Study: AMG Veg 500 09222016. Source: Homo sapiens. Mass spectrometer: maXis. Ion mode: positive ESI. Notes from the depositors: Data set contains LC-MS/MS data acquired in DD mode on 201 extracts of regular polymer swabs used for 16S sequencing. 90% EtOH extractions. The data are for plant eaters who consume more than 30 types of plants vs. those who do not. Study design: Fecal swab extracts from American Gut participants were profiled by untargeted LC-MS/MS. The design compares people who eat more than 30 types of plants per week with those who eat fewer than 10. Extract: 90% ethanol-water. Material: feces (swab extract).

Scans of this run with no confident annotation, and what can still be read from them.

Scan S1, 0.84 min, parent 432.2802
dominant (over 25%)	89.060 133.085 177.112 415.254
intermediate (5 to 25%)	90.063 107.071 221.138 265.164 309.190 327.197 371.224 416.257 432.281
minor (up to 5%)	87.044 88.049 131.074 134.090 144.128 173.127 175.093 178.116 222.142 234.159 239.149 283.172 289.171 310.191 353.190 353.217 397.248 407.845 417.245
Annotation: Likely Nonaethylene glycol, OCCOCCOCCOCCOCCOCCOCCOCCOCCO (C18H38O10, [M+NH4]+). Likely class: Organooxygen compounds.
Peak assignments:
89.060 C4H9O2+ from *CCOCCO
107.071 C4H11O3+ from *OCCOCCO
133.085 C6H13O3+ from *CCOCCOCCO
177.112 C8H17O4+ from *CCOCCOCCOCCO
221.138 C10H21O5+ from *CCOCCOCCOCCOCCO
239.149 C10H23O6+ from *OCCOCCOCCOCCOCCO
415.254 C18H39O10+ loss of NH3
432.281 C18H42NO10+ precursor
Ranked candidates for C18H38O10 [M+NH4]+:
Nonaethylene glycol, OCCOCCOCCOCCOCCOCCOCCOCCOCCO 0.85
not listed 0.15

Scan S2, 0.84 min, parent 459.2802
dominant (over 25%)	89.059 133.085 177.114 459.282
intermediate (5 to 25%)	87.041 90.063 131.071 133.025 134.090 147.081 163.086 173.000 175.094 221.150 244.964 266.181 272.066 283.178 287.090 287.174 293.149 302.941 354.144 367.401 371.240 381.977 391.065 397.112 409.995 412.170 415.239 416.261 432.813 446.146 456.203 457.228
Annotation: Likely decaethylene glycol, OCCOCCOCCOCCOCCOCCOCCOCCOCCOCCO (C20H42O11, [M+H]+). Likely class: Organooxygen compounds.
Peak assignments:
89.059 C4H9O2+ from *CCOCCO
131.071 C6H11O3+
133.085 C6H13O3+ from *CCOCCOCCO
459.282 C20H43O11+ precursor
Ranked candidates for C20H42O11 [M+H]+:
decaethylene glycol, OCCOCCOCCOCCOCCOCCOCCOCCOCCOCCO 0.82
not listed 0.18

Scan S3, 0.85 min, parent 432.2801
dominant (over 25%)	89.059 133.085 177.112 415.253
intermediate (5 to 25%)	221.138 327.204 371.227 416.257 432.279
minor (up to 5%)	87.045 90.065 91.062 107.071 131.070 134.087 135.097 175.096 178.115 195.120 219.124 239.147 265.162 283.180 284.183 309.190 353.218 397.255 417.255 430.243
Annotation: Likely Nonaethylene glycol, OCCOCCOCCOCCOCCOCCOCCOCCOCCO (C18H38O10, [M+NH4]+). Likely class: Organooxygen compounds.
Peak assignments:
89.059 C4H9O2+ from *CCOCCO
133.085 C6H13O3+ from *CCOCCOCCO
177.112 C8H17O4+ from *CCOCCOCCOCCO
221.138 C10H21O5+ from *CCOCCOCCOCCOCCO
371.227 C16H35O9+ from *OCCOCCOCCOCCOCCOCCOCCOCCO
415.253 C18H39O10+ loss of NH3
432.279 C18H42NO10+ precursor
Ranked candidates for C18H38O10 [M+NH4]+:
Nonaethylene glycol, OCCOCCOCCOCCOCCOCCOCCOCCOCCO 0.86
not listed 0.14

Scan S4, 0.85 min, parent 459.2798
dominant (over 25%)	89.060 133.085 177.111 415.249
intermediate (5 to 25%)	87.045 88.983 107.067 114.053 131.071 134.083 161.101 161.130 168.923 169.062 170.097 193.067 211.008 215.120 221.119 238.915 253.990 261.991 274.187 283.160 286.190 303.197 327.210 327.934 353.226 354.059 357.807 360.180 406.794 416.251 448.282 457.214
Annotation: Likely decaethylene glycol, OCCOCCOCCOCCOCCOCCOCCOCCOCCOCCO (C20H42O11, [M+H]+). Likely class: Organooxygen compounds.
Peak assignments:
87.045 C4H7O2+
89.060 C4H9O2+ from *CCOCCO
131.071 C6H11O3+
133.085 C6H13O3+ from *CCOCCOCCO
177.111 C8H17O4+ from *CCOCCOCCOCCO
211.008 C5H7O9+
Ranked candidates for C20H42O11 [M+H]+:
decaethylene glycol, OCCOCCOCCOCCOCCOCCOCCOCCOCCOCCO 0.82
not listed 0.18

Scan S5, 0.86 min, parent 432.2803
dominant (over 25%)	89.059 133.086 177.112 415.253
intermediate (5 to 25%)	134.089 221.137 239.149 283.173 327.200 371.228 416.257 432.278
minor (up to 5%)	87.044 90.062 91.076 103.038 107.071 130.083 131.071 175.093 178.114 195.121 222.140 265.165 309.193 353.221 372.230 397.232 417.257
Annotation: Likely Nonaethylene glycol, OCCOCCOCCOCCOCCOCCOCCOCCOCCO (C18H38O10, [M+NH4]+). Likely class: Organooxygen compounds.
Peak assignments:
89.059 C4H9O2+ from *CCOCCO
133.086 C6H13O3+ from *CCOCCOCCO
177.112 C8H17O4+ from *CCOCCOCCOCCO
221.137 C10H21O5+ from *CCOCCOCCOCCOCCO
239.149 C10H23O6+ from *OCCOCCOCCOCCOCCO
327.200 C14H31O8+ from *OCCOCCOCCOCCOCCOCCOCCO
371.228 C16H35O9+ from *OCCOCCOCCOCCOCCOCCOCCOCCO
415.253 C18H39O10+ loss of NH3
432.278 C18H42NO10+ precursor
Ranked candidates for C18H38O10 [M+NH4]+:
Nonaethylene glycol, OCCOCCOCCOCCOCCOCCOCCOCCOCCO 0.87
not listed 0.13

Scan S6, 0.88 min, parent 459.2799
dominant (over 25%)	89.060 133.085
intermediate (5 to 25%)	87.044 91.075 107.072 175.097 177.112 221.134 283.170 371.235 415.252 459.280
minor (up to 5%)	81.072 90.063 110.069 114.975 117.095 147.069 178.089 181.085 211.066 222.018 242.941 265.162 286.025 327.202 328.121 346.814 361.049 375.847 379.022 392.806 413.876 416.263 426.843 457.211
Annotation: Likely decaethylene glycol, OCCOCCOCCOCCOCCOCCOCCOCCOCCOCCO (C20H42O11, [M+H]+). Likely class: Organooxygen compounds.
Peak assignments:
87.044 C4H7O2+
89.060 C4H9O2+ from *CCOCCO
91.075 C4H11O2+ from *CCOCCO
133.085 C6H13O3+ from *CCOCCOCCO
177.112 C8H17O4+ from *CCOCCOCCOCCO
415.252 C18H39O10+ loss of C2H4O
459.280 C20H43O11+ precursor
Ranked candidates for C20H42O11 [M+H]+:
decaethylene glycol, OCCOCCOCCOCCOCCOCCOCCOCCOCCOCCO 0.84
not listed 0.16

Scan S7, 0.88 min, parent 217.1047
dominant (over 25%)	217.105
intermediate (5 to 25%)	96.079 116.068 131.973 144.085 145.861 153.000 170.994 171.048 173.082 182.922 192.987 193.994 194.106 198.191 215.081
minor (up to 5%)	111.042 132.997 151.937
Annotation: Tentative composition C9H14N4NaO+. A better scan would help confirm this.

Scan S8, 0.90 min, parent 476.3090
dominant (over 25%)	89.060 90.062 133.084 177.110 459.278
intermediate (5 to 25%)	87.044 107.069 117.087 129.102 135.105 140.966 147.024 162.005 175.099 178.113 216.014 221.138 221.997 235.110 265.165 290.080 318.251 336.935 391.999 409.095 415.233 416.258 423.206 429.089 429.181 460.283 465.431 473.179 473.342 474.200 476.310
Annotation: Tentative composition C20H46NO11+. Some main peaks are unassigned, so the spectrum may be mixed.

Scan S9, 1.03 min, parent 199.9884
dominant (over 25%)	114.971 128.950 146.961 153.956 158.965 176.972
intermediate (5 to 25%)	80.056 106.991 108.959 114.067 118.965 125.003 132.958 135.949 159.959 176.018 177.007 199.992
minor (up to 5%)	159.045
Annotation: Likely inorganic or metal-containing ion.

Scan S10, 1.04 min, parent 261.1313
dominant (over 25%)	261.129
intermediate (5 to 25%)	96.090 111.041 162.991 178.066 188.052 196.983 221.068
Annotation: Tentative composition C10H22NaO6+. This ion alone may not settle the call.

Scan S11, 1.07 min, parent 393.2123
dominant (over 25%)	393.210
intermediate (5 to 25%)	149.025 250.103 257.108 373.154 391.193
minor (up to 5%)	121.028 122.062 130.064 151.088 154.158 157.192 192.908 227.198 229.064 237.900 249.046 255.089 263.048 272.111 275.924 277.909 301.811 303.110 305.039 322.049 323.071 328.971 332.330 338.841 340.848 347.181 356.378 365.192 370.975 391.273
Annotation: Fragments with one fitting formula: 154.158 C10H20N+, 130.064 C9H8N+. Commonly read as 130.064 (indole methylene), though other structures fit.

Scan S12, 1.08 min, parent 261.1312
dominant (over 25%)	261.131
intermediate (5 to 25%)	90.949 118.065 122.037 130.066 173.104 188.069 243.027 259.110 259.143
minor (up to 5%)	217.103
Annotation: Ion formula C10H22NaO6+; adduct and structure open. This ion alone may not settle the call.

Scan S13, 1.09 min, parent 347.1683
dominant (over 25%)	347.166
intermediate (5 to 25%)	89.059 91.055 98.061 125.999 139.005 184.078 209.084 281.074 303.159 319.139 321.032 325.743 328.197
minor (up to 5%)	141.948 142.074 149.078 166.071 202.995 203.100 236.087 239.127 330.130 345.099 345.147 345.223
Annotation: Fragments with one fitting formula: 98.061 C5H8NO+, 91.055 C7H7+, 89.059 C4H9O2+. Commonly read as 91.055 (benzyl or tropylium), 89.059 (polyethylene glycol unit), though other structures fit.

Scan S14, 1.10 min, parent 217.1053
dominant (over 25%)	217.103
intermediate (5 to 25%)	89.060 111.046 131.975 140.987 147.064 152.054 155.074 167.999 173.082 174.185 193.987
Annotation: Fragments with one fitting formula: 89.060 C4H9O2+. Commonly read as 89.060 (polyethylene glycol unit), though other structures fit.

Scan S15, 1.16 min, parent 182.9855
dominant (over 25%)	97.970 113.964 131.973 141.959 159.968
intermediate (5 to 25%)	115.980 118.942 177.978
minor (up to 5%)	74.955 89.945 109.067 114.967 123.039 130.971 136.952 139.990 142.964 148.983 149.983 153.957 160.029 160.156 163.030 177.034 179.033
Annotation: Likely inorganic or metal-containing ion.

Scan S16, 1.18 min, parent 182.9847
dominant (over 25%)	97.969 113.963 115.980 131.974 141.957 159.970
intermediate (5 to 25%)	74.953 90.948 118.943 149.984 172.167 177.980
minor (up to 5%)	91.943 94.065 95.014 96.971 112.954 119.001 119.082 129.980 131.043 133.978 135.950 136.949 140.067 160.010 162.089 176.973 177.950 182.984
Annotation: Likely inorganic or metal-containing ion.
